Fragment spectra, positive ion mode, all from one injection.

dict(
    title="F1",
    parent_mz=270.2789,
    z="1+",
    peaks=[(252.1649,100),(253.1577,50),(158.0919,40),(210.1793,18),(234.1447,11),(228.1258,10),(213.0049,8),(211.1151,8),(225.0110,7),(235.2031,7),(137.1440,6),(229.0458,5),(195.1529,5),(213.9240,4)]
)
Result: Composition C17H36NO+; not identified further. This scan alone may not settle the call. Much of the strong signal is not assigned to this ion. RT = 25.0 min

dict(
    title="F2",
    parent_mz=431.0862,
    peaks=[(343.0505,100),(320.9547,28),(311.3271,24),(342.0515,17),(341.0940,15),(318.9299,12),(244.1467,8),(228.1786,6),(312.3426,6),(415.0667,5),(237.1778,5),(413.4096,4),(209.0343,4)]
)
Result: Formula candidates: C23H15N2O7+ (score 0.09, explains 37%). RT = 26.0 min

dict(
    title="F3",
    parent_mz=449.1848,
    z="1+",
    peaks=[(117.0100,100),(243.0179,55,"C6H13O6P2+"),(147.0204,45,"C5H8O3P+"),(165.0310,25,"C5H10O4P+"),(294.3153,15),(149.0362,12,"C5H10O3P+"),(213.0072,12,"C5H11O5P2+"),(361.0963,10,"C15H23O6P2+"),(179.0465,9,"C6H12O4P+"),(197.0571,9),(417.1574,8,"C19H31O6P2+"),(97.0050,7,"CH6O3P+"),(353.1868,6,"C19H30O4P+"),(449.1786,6)]
)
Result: Best ion formula, uncertain: C20H35O7P2+. RT = 26.6 min

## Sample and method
Sample origin: Mus musculus
Mass spectrometer: LTQ Orbitrap Velos Pro
Study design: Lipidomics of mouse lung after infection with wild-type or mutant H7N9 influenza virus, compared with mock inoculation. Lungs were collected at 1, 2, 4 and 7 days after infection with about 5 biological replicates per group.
Sample: time: 4 days; method: lipidomics LC-MS/MS positive mode, LTQ Orbitrap Velos Pro; material: lung
Study: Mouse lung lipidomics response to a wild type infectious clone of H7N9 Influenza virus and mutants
